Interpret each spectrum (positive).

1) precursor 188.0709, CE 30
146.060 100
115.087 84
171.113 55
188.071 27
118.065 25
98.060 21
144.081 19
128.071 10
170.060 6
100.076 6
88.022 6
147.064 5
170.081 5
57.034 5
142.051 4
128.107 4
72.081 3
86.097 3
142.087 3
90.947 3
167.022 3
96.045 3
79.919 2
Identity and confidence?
The ion is C11H10NO2+. The spectrum may be mixed. Observed at 153 s.

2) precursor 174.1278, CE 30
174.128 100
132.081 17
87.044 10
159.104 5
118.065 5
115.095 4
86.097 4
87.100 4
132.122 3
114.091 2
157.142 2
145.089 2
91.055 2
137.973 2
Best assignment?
[M+H]+ of C12H15N; best candidate, uncertain: 2,2,4-Trimethyl-1,2-dihydroquinoline, CC1=CC(C)(C)Nc2ccccc21. Observed at 147 s.
Assigned peaks: 86.097: C5H12N+ | 91.055: C7H7+ | 118.065: C8H8N+ | 132.081: C9H10N+ | 145.089: C10H11N+• | 159.104: C11H13N+• | 174.128: precursor
Candidates for C12H15N [M+H]+, with the chance of each: 0.60 2,2,4-Trimethyl-1,2-dihydroquinoline, CC1=CC(C)(C)Nc2ccccc21 | 0.40 not listed

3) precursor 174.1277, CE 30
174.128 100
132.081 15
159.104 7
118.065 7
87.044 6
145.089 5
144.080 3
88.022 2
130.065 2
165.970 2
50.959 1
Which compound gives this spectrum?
[M+H]+ of C12H15N; best candidate, uncertain: 2,2,4-Trimethyl-1,2-dihydroquinoline, CC1=CC(C)(C)Nc2ccccc21. Observed at 163 s.
Assigned peaks: 118.065: C8H8N+ | 130.065: C9H8N+ | 132.081: C9H10N+ | 144.080: C10H10N+ | 145.089: C10H11N+• | 159.104: C11H13N+• | 174.128: precursor
Candidates for C12H15N [M+H]+, with the chance of each: 0.64 2,2,4-Trimethyl-1,2-dihydroquinoline, CC1=CC(C)(C)Nc2ccccc21 | 0.36 not listed

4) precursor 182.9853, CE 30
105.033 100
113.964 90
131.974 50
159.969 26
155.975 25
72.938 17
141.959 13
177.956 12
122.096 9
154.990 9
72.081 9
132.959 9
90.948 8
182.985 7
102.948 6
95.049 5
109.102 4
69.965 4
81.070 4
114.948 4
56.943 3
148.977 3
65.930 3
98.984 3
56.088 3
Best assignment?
Likely inorganic or metal-containing ion. Observed at 165 s.

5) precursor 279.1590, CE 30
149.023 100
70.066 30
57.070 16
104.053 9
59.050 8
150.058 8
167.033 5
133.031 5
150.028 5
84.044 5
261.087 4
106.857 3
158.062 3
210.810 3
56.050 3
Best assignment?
Fragments with one fitting formula: 70.066 C4H8N+, 59.050 C3H7O+, 57.070 C4H9+. Often a marker: 70.066 (proline immonium); isomers are possible. Observed at 156 s.

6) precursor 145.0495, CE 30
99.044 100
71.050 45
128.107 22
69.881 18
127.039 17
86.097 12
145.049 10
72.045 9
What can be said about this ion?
Losses from the precursor: H2O to 127.039, CH2O2 to 99.044, C2H2O3 to 71.050. Fragments with one fitting formula: 127.039 C6H7O3+, 99.044 C5H7O2+, 71.050 C4H7O+. Observed at 151 s.

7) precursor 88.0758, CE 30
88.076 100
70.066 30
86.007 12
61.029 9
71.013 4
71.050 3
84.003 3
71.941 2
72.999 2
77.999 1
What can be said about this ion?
Ion C4H10NO+, likely [M+H]+ of C4H9NO; structure open. Observed at 154 s.
Assigned peaks: 70.066: C4H8N+ | 71.050: C4H7O+ | 88.076: precursor

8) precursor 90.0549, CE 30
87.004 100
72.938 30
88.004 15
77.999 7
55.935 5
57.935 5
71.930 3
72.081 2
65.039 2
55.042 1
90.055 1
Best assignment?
The ion is C3H8NO2+. Some main peaks are unassigned, so the spectrum may be mixed. Observed at 151 s.

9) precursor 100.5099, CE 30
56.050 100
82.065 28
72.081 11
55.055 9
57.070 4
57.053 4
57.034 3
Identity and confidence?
No annotation. The spectrum may be mixed. Observed at 165 s.

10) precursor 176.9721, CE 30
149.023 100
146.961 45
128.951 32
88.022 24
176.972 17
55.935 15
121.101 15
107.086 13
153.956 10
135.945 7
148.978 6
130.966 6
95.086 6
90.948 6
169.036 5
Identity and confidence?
Likely inorganic or metal-containing ion. Observed at 156 s.

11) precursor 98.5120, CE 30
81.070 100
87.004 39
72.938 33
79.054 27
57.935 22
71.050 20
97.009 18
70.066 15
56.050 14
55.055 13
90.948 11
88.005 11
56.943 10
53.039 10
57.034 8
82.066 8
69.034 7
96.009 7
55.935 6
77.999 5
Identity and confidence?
Not annotated. Observed at 165 s.

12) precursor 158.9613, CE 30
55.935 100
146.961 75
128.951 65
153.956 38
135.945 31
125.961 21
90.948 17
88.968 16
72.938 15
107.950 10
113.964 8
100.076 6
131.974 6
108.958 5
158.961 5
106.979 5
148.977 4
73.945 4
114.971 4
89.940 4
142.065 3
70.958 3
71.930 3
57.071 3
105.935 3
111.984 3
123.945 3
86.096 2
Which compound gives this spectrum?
Likely inorganic or metal-containing ion. Observed at 162 s.

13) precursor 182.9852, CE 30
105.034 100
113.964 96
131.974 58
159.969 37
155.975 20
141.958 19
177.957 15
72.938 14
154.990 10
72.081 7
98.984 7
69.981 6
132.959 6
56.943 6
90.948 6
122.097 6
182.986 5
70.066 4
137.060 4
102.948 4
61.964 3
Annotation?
Likely inorganic or metal-containing ion. Observed at 149 s.

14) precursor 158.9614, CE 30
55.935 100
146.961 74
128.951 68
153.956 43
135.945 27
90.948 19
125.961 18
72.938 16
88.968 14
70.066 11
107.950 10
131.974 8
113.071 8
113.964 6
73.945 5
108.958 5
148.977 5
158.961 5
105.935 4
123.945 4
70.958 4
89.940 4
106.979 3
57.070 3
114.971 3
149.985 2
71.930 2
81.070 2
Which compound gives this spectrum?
Likely inorganic or metal-containing ion. Observed at 147 s.

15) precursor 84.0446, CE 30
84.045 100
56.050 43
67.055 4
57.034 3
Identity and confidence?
Best ion formula, uncertain: C4H6NO+. The spectrum may be mixed. Observed at 158 s.
Assigned peaks: 56.050: C3H6N+ | 57.034: C3H5O+ | 84.045: precursor
Candidates for C4H5NO [M+H]+, with the chance of each: 0.21 allyl isocyanate, C=CCN=C=O | 0.79 not listed

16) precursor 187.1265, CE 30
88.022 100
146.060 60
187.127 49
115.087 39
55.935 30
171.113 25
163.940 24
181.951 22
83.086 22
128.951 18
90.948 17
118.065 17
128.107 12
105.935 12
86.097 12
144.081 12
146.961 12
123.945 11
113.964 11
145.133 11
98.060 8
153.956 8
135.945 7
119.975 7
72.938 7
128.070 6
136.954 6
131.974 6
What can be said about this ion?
The ion is C9H19N2S+. A better scan would help confirm this. Some main peaks are unassigned, so the spectrum may be mixed. Observed at 155 s.

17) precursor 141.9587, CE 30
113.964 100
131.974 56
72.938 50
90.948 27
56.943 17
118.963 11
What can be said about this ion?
Likely inorganic or metal-containing ion. Observed at 155 s.

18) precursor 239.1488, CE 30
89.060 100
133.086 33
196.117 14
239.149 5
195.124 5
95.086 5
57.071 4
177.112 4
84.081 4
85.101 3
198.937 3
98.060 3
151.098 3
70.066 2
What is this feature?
Likely pentaethylene glycol, OCCOCCOCCOCCOCCO (C10H22O6, [M+H]+). Observed at 158 s.
Assigned peaks: 57.071: C4H9+ | 89.060: C4H9O2+ from *CCOCCO | 95.086: C7H11+ | 195.124: C8H19O5+ | 239.149: precursor
Candidates for C10H22O6 [M+H]+, with the chance of each: 0.88 pentaethylene glycol, OCCOCCOCCOCCOCCO | 0.12 not listed

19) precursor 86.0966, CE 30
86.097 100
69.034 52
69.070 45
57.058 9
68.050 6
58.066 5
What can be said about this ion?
The ion is C5H12N+. Observed at 147 s.

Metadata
MS platform: Thermo Scientific Q Exactive Plus
